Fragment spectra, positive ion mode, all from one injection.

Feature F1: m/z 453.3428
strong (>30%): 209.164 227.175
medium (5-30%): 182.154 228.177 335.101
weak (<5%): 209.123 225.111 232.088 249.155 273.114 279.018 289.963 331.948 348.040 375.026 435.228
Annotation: Tentative composition C24H45N4O4+. Confidence 0.74. Retention 63 s.
Peak assignments: m/z 249.155 C9H21N4O4+; m/z 227.175 C12H23N2O2+; m/z 209.164 C12H21N2O+; m/z 182.154 C11H20NO+

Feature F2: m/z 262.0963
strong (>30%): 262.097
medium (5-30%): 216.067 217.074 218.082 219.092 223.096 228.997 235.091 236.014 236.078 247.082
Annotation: Tentative composition C16H12N3O+. A better scan would help confirm this. Retention 182 s.

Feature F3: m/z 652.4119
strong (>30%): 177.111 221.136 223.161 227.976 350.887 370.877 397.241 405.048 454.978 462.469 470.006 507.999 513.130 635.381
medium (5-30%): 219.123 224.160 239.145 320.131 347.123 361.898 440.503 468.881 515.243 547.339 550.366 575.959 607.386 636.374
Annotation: Tentative composition C28H62NO15+. Some main peaks are unassigned, so the spectrum may be mixed. Retention 207 s.

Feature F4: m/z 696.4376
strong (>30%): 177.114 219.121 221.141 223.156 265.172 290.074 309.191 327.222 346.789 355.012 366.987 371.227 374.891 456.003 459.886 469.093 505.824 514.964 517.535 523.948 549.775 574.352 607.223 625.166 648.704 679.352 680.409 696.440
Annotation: Tentative composition C30H66NO16+. A better scan would help confirm this. Some main peaks are unassigned, so the spectrum may be mixed. Retention 211 s.

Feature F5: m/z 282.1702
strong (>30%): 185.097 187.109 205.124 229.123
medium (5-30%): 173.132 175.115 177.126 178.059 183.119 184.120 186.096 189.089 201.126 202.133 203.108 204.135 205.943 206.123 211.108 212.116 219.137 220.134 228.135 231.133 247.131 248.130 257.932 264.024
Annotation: The ion is C15H24NO4+. A better scan would help confirm this. Retention 239 s.

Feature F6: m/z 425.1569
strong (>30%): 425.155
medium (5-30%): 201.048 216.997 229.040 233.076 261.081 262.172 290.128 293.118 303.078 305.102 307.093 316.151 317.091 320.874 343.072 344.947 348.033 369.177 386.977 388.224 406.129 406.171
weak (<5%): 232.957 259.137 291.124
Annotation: Tentative composition C22H26NaO7+. A better scan would help confirm this. Retention 305 s.

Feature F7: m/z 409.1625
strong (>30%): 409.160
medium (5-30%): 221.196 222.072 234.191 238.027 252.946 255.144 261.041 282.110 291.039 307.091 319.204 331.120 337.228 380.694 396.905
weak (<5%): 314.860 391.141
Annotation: Tentative composition C22H26NaO6+. Another ion of the same compound would help confirm this. Retention 306 s.

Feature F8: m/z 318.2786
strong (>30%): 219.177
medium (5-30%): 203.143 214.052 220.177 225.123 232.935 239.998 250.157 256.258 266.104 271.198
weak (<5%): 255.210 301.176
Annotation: The ion is C21H36NO+. A better scan would help confirm this. Some main peaks are unassigned, so the spectrum may be mixed. Retention 326 s.

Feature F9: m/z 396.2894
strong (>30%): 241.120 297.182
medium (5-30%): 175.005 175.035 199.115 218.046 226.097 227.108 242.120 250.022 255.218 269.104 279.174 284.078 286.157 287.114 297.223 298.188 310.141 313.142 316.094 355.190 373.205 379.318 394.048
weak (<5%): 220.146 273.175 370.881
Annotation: The ion is C26H38NO2+. A better scan would help confirm this. Retention 329 s.

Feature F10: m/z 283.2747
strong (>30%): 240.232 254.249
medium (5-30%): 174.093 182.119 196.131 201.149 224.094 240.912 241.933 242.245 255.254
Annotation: Tentative composition C17H35N2O+. A better scan would help confirm this. Retention 332 s.

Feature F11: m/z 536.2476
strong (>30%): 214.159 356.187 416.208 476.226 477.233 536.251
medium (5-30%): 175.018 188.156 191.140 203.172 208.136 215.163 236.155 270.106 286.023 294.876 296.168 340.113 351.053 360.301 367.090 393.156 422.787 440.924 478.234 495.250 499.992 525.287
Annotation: Neutral losses: C2H4O2 to 476.226. Retention 340 s.

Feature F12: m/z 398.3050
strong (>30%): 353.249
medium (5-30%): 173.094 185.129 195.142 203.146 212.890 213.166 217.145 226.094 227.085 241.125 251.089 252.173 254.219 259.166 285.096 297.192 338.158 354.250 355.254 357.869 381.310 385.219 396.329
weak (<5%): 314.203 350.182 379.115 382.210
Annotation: Tentative composition C26H40NO2+. Retention 346 s.

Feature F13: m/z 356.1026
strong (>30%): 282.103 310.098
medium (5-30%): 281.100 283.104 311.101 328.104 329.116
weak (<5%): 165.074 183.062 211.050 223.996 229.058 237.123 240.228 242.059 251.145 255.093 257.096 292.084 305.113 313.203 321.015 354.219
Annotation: Tentatively Pityriacitrin B, O=C(O)c1cc2c([nH]c3ccccc32)c(C(=O)c2c[nH]c3ccccc23)n1 (C21H13N3O3, [M+H]+). A better scan would help confirm this. Confidence 0.69. Retention 346 s.
Possible structures for C21H13N3O3 [M+H]+ (probability): Pityriacitrin B, O=C(O)c1cc2c([nH]c3ccccc32)c(C(=O)c2c[nH]c3ccccc23)n1 (0.69); something else (0.31)
Peak assignments: m/z 310.098 C20H12N3O+ loss of CH2O2; m/z 282.103 C19H12N3+ loss of C2H2O3

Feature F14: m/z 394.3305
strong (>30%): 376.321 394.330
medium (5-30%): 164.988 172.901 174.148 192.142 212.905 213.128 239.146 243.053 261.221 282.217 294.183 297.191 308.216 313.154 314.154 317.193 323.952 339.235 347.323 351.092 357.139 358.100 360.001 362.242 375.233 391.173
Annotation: Tentative composition C24H44NO3+. Some main peaks are unassigned, so the spectrum may be mixed. Retention 360 s.

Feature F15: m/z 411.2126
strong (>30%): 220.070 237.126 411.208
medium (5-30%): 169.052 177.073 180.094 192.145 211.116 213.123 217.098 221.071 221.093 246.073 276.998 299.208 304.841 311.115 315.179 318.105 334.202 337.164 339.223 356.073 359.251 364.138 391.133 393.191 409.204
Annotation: Unassigned. Retention 360 s.

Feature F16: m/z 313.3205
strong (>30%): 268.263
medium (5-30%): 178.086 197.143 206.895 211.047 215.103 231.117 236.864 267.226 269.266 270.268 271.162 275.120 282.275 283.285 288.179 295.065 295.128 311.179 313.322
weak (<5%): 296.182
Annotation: Tentative composition C19H41N2O+. A better scan would help confirm this. Confidence 0.79. Retention 368 s.
Possible structures for C19H40N2O [M+H]+ (probability): N-[3-(dimethylamino)propyl]tetradecanamide, CCCCCCCCCCCCCC(=O)NCCCN(C)C (0.33); N-[2-(dimethylamino)ethyl]pentadecanamide, CCCCCCCCCCCCCCC(=O)NCCN(C)C (0.08); something else (0.59)
Peak assignments: m/z 313.322 C19H41N2O+ precursor; m/z 268.263 C17H34NO+ loss of C2H7N

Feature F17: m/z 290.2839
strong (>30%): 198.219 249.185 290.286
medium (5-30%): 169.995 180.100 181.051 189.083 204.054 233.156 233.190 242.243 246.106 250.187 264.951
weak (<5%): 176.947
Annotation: The ion is C20H36N+. A better scan would help confirm this. Some main peaks are unassigned, so the spectrum may be mixed. Retention 383 s.

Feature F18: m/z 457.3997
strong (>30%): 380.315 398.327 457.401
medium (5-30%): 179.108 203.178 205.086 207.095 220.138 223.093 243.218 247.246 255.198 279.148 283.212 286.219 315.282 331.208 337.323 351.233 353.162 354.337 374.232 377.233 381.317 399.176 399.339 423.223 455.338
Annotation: Neutral losses: C3H9N to 398.327. Ranked ion formulas (unconfirmed): C26H53N2O4+ (31% of fragment height). Retention 390 s.

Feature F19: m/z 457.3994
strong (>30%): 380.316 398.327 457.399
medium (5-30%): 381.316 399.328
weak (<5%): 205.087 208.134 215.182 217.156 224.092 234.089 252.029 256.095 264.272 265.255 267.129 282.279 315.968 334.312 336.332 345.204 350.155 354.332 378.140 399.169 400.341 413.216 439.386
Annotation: Neutral losses: C3H9N to 398.327. Ranked ion formulas (unconfirmed): C26H53N2O4+ (41% of fragment height). Top candidate: [M+H]+ of C26H52N2O4. If C26H53N2O4+: main product ions: 398.327 C23H44NO4+, 380.316 C23H42NO3+. Retention 391 s.

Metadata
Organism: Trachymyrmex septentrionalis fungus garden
Acquired on: maXis
This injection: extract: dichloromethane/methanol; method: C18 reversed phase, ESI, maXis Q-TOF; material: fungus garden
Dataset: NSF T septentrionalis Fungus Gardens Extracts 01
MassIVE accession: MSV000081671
